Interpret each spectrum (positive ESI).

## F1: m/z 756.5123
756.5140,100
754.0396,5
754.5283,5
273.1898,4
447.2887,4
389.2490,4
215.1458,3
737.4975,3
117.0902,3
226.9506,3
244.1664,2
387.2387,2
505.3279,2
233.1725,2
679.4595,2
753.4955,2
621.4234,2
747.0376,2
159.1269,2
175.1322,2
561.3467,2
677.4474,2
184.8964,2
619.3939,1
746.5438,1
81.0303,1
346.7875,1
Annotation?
Ion formula probably C41H75NO9P+. This scan alone may not settle the call. RT 507 s.

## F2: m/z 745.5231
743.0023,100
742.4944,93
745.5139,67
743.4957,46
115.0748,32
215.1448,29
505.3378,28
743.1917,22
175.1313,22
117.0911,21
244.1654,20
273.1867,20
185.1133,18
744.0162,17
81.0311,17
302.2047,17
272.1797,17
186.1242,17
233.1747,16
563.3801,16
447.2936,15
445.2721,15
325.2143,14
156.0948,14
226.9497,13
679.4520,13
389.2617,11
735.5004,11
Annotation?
By mass alone: 117.0911 C6H13O2+, 115.0748 C6H11O2+. RT 507 s.

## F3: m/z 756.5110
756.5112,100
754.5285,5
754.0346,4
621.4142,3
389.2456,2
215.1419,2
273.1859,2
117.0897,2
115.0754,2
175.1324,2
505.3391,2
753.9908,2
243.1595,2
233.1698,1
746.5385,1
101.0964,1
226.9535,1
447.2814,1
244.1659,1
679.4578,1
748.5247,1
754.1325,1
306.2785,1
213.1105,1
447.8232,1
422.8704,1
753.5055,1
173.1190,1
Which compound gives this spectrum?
By mass alone: 115.0754 C6H11O2+, 101.0964 C6H13O+. RT 508 s.

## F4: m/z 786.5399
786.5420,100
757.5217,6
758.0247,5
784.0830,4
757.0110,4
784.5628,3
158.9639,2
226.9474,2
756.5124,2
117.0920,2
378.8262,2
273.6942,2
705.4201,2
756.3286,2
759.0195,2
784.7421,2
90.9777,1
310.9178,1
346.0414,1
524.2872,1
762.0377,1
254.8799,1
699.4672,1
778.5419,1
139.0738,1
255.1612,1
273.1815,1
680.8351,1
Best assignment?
Ion formula probably C46H77NO7P+. This scan alone may not settle the call. RT 509 s.

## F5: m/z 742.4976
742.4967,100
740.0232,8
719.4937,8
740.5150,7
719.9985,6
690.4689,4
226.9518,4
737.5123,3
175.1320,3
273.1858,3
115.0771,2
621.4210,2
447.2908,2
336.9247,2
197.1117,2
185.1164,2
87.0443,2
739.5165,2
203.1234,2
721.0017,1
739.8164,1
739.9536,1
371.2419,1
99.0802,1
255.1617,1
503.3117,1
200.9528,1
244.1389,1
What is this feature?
By mass alone: 99.0802 C6H11O+, 87.0443 C4H7O2+. RT 509 s.

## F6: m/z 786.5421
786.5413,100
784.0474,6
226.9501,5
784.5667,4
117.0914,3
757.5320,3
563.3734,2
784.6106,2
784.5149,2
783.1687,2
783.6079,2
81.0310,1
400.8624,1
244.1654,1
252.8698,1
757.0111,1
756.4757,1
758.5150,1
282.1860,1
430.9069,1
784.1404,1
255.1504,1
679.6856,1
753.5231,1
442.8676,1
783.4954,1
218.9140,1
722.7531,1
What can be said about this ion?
Ion formula probably C46H77NO7P+. This scan alone may not settle the call. RT 510 s.

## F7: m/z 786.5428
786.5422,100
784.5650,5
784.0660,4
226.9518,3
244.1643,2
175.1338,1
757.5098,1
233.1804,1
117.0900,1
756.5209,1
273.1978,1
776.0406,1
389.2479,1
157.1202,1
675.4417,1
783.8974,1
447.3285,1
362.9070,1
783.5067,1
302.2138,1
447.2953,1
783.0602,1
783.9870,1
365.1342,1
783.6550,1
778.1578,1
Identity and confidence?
Ion formula probably C46H77NO7P+. This scan alone may not settle the call. RT 510 s.

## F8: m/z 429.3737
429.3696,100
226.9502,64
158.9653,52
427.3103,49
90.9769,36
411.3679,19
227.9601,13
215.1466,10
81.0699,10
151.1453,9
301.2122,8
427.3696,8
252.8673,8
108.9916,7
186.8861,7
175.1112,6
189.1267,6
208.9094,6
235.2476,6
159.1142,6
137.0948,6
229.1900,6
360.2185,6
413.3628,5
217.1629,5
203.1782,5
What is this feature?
The ion is C29H49O2+. This scan alone may not settle the call. Much of the strong signal is not assigned to this ion. RT 512 s.

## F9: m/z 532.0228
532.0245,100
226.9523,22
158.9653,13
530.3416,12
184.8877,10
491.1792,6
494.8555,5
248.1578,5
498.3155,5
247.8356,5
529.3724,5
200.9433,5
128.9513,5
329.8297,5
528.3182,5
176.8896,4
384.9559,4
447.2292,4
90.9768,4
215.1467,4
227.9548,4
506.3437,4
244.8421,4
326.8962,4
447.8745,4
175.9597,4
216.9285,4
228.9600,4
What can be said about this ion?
Likely inorganic or metal-containing ion. RT 512 s.

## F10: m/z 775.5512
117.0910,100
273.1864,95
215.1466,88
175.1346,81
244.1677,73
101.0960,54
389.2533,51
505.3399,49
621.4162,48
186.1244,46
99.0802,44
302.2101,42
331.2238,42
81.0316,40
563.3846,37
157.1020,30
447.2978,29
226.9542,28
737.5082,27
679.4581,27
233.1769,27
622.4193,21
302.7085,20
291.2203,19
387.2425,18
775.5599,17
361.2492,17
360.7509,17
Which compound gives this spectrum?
By mass alone: 117.0910 C6H13O2+, 101.0960 C6H13O+, 99.0802 C6H11O+. RT 514 s.

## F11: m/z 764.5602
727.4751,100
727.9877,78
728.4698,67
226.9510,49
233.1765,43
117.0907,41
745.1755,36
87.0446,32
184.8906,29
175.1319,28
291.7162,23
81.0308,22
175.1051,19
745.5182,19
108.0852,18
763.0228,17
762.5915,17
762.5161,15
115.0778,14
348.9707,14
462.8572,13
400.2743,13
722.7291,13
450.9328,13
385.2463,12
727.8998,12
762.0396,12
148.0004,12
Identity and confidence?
Ion formula probably C44H79NO7P+. This scan alone may not settle the call. RT 515 s.

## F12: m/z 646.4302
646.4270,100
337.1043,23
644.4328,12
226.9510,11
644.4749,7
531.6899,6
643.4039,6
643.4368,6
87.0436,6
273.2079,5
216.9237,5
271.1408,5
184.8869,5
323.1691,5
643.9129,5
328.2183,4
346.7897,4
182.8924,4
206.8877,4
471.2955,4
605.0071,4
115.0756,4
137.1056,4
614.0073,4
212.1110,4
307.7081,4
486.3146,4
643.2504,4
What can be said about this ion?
By mass alone: 115.0756 C6H11O2+, 87.0436 C4H7O2+. RT 516 s.

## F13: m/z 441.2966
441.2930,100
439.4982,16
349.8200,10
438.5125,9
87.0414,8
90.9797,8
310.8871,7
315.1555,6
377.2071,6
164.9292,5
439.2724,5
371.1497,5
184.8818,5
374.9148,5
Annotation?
Ion formula probably C26H42NaO4+. This scan alone may not settle the call. RT 519 s.

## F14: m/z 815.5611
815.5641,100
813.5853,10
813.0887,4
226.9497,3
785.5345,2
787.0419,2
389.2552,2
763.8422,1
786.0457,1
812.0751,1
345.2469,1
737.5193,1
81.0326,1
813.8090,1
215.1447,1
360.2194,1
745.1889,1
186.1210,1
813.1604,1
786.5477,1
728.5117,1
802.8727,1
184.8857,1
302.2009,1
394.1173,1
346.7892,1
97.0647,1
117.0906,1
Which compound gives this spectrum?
Ion formula probably C42H82NNaO10P+. The selected precursor is its M+1 isotope peak. RT 520 s.

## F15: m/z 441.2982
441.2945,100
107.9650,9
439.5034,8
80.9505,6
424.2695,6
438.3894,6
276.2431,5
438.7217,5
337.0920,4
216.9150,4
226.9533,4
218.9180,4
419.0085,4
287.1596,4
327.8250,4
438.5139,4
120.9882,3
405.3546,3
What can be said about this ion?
Ion formula probably C26H42NaO4+. This scan alone may not settle the call. RT 520 s.

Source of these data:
Organism or sample type: Homo sapiens
Instrument: maXis
Preparation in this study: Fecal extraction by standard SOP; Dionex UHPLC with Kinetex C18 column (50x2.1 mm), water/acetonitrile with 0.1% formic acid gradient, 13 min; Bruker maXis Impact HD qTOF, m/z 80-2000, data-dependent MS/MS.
Material: feces
Title: Danone fermentation study
Tags: fecal, fermentation, fermented foods
Accession: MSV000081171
